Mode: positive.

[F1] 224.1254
strong (>30%): 51.0216 [C4H3+] 65.0382 [C5H5+] 77.0392 [C6H5+] 79.0469 91.0527 [C7H7+]
medium (5-30%): 72.9358 78.0409 80.9483 92.0564 115.0561 152.0658
weak (<5%): 66.0545
What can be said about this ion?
The ion is C12H18NO3+. A better scan would help confirm this. Estimated probability 0.92. Observed at 18 s.

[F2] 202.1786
strong (>30%): 58.0663 [C3H8N+] 65.0348 77.0391 [C6H5+] 84.0786
medium (5-30%): 53.0380 [C4H5+] 55.0524 56.0485 [C3H6N+] 60.0441 [C2H6NO+] 67.0542 [C5H7+] 68.0485 [C4H6N+] 72.0448 [C3H6NO+]
Which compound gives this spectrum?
C11H24NO2+; most likely C11H23NO2 as [M+H]+. No structure assigned. Estimated probability 0.85. Observed at 20 s.
Chance of each structure for C11H23NO2 [M+H]+: 1-(2,2-diethoxyethyl)piperidine, CCOC(CN1CCCCC1)OCC (12%) | not listed (88%)

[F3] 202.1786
strong (>30%): 58.0651 [C3H8N+]
medium (5-30%): 54.0324 [C3H4N+] 57.0294 68.0481 [C4H6N+] 79.0512 84.0838 85.0619 85.0831
weak (<5%): 59.0520
Best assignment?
C11H24NO2+; most likely C11H23NO2 as [M+H]+. No structure assigned. Estimated probability 0.84. Observed at 28 s.

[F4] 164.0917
strong (>30%): 52.0205 65.0122 [C3HN2+ (C4H9N3 lost)] 66.0191
medium (5-30%): 51.0218 [C4H3+] 53.0149 [C2HN2+] 54.0221 65.0391 67.0257 68.0223 68.0333 68.0509 [C4H6N+ (C3H4N4 lost)] 69.0434 [C3H5N2+ (C4H5N3 lost)] 79.0294 [C4H3N2+ (C3H7N3 lost)] 81.0324 93.0311 94.0384 [C4H4N3+ (C3H6N2 lost)] 95.0434
weak (<5%): 64.0169 [C4H2N+]
Annotation?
The ion is C7H10N5+. Estimated probability 1.00. Observed at 31 s.

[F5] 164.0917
strong (>30%): 52.0182 [C3H2N+] 66.0203 67.0278 [C3H3N2+ (C4H7N3 lost)]
medium (5-30%): 51.0229 [C4H3+] 53.0147 [C2HN2+] 54.0221 54.0314 56.0358 65.0125 [C3HN2+ (C4H9N3 lost)] 76.0038 79.0284 [C4H3N2+ (C3H7N3 lost)] 80.0203 92.0222 93.0299 94.0420 120.0376 121.0538
weak (<5%): 93.9425
Annotation?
[M+H]+ of C7H9N5, probably 6-dimethylaminopurine, CN(C)c1ncnc2nc[nH]c12. Estimated probability 0.85. Observed at 32 s.
Chance of each structure for C7H9N5 [M+H]+: 6-dimethylaminopurine, CN(C)c1ncnc2nc[nH]c12 (85%) | not listed (15%)

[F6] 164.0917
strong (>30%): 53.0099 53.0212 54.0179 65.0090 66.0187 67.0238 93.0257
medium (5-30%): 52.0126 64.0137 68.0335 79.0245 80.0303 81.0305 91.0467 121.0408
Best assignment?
The ion is C7H10N5+. A better scan would help confirm this. Much of the strong signal is not assigned to this ion. Observed at 32 s.

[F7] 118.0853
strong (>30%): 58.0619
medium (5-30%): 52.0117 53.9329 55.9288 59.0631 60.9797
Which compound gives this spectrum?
The ion is C5H12NO2+. A better scan would help confirm this. Much of the strong signal is not assigned to this ion. Observed at 32 s.

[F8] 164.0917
strong (>30%): 53.0118 [C2HN2+] 65.0148 [C3HN2+ (C4H9N3 lost)] 66.0218 67.0273
medium (5-30%): 52.0172 [C3H2N+] 53.0236 54.0197 68.0383 77.0103 80.0363 93.0327 96.0522 107.0330 120.0385
Which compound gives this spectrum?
[M+H]+ of C7H9N5, probably 6-dimethylaminopurine, CN(C)c1ncnc2nc[nH]c12. Estimated probability 0.86. Observed at 33 s.
Chance of each structure for C7H9N5 [M+H]+: 6-dimethylaminopurine, CN(C)c1ncnc2nc[nH]c12 (86%) | not listed (14%)

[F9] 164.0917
strong (>30%): 53.0130 [C2HN2+] 66.0198 67.0287 [C3H3N2+ (C4H7N3 lost)]
medium (5-30%): 52.0207 54.0348 [C3H4N+] 56.9634 65.0123 [C3HN2+ (C4H9N3 lost)] 68.0487 [C4H6N+ (C3H4N4 lost)] 77.0078 79.0274 [C4H3N2+ (C3H7N3 lost)] 81.0321 94.0374
Identity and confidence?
[M+H]+ of C7H9N5, probably 6-dimethylaminopurine, CN(C)c1ncnc2nc[nH]c12. Estimated probability 0.84. Observed at 33 s.
Chance of each structure for C7H9N5 [M+H]+: 6-dimethylaminopurine, CN(C)c1ncnc2nc[nH]c12 (84%) | not listed (16%)

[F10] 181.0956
strong (>30%): 68.0466 70.0641 [C4H8N+]
medium (5-30%): 54.0303 69.0504 80.0464
Best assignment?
The ion is C9H13N2O2+. A better scan would help confirm this. Estimated probability 0.95. Observed at 34 s.

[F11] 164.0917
strong (>30%): 54.0186 66.0210
medium (5-30%): 52.0191 [C3H2N+] 53.0117 [C2HN2+] 55.0204 58.0675 65.0128 [C3HN2+ (C4H9N3 lost)] 67.0288 [C3H3N2+ (C4H7N3 lost)] 68.0490 [C4H6N+ (C3H4N4 lost)] 79.0275 [C4H3N2+ (C3H7N3 lost)] 80.0235 [C3H2N3+ (C4H8N2 lost)] 81.0332 92.0234 [C4H2N3+ (C3H8N2 lost)] 93.0325 94.0413 119.0324 121.0482
weak (<5%): 56.0470
Best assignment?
[M+H]+ of C7H9N5, probably 6-dimethylaminopurine, CN(C)c1ncnc2nc[nH]c12. Estimated probability 0.85. Observed at 34 s.
Chance of each structure for C7H9N5 [M+H]+: 6-dimethylaminopurine, CN(C)c1ncnc2nc[nH]c12 (85%) | not listed (15%)

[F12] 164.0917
strong (>30%): 52.0165 [C3H2N+] 66.0191
medium (5-30%): 53.0113 54.0201 56.0490 [C3H6N+] 65.0149 65.0370 67.0268 68.0368 77.0128 [C4HN2+ (C3H9N3 lost)] 79.0274 [C4H3N2+ (C3H7N3 lost)] 93.0310 102.9511
Annotation?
The ion is C7H10N5+. Estimated probability 1.00. Observed at 34 s.

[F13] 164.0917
strong (>30%): 65.0117 [C3HN2+ (C4H9N3 lost)] 66.0203 68.0375
medium (5-30%): 51.0215 [C4H3+] 52.0166 [C3H2N+] 53.0128 [C2HN2+] 53.0283 54.0197 54.0332 [C3H4N+] 56.0482 [C3H6N+] 64.9680 67.0286 [C3H3N2+ (C4H7N3 lost)] 68.0479 [C4H6N+ (C3H4N4 lost)] 79.0269 81.9602 93.0318 94.0409 [C4H4N3+ (C3H6N2 lost)] 108.0425
Which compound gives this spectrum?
[M+H]+ of C7H9N5, probably 6-dimethylaminopurine, CN(C)c1ncnc2nc[nH]c12. Estimated probability 0.84. Observed at 35 s.
Chance of each structure for C7H9N5 [M+H]+: 6-dimethylaminopurine, CN(C)c1ncnc2nc[nH]c12 (84%) | not listed (16%)

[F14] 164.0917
strong (>30%): 52.0166 [C3H2N+] 54.0199 66.0207
medium (5-30%): 51.0218 [C4H3+] 53.0126 [C2HN2+] 53.0357 57.0443 [C2H5N2+] 65.0126 [C3HN2+ (C4H9N3 lost)] 67.0279 [C3H3N2+ (C4H7N3 lost)] 77.0111 79.0272 [C4H3N2+ (C3H7N3 lost)] 80.0285 81.9581 87.0213 93.0355 94.0410 [C4H4N3+ (C3H6N2 lost)] 95.0420 120.0452
Annotation?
[M+H]+ of C7H9N5, probably 6-dimethylaminopurine, CN(C)c1ncnc2nc[nH]c12. Estimated probability 0.77. Observed at 36 s.
Chance of each structure for C7H9N5 [M+H]+: 6-dimethylaminopurine, CN(C)c1ncnc2nc[nH]c12 (77%) | N,N-dimethylpurin-4-amine, CN(C)C12N=CN=CC1=NC=N2 (5%) | not listed (18%)

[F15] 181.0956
strong (>30%): 70.0641 [C4H8N+]
medium (5-30%): 56.0459 67.0418 68.9772
weak (<5%): 113.0310
Best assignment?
Ion formula probably C9H13N2O2+. Estimated probability 0.83. Observed at 36 s.

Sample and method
Organism or sample type: Antarctic bacteria
Acquired on: Agilent QTOF
Study: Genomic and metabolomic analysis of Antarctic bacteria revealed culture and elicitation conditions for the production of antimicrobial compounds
Tags: Metabolome, Antarctic, Bacteria
